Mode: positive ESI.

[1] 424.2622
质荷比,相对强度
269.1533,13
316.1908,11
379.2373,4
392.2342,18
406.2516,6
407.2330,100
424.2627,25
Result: Best ion formula, uncertain: C25H34N3O3+. A better scan would help confirm this. tR 3162 s.

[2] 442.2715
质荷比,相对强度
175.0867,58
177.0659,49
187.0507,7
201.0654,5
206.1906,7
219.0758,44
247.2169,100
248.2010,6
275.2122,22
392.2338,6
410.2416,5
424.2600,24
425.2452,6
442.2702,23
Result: Best ion formula, uncertain: C25H36N3O4+. A better scan would help confirm this. tR 3161 s.

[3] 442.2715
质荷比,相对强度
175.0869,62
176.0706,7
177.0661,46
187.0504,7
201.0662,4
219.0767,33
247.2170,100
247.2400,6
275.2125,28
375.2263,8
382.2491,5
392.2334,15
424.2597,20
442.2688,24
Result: Best ion formula, uncertain: C25H36N3O4+. A better scan would help confirm this. (p = 0.80). tR 3162 s.
Peak assignments: 442.2688 C25H36N3O4+ precursor | 275.2125 C17H27N2O+ | 219.0767 C11H11N2O3+ | 201.0662 C11H9N2O2+ | 187.0504 C10H7N2O2+ | 177.0661 C9H9N2O2+ | 175.0869 C10H11N2O+

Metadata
Sample origin: Streptomyces coelicolor
MS platform: Diones UltiMate 3000
Preparation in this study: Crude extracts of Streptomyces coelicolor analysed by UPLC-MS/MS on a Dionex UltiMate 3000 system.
Title: Streptomyces data August 2019
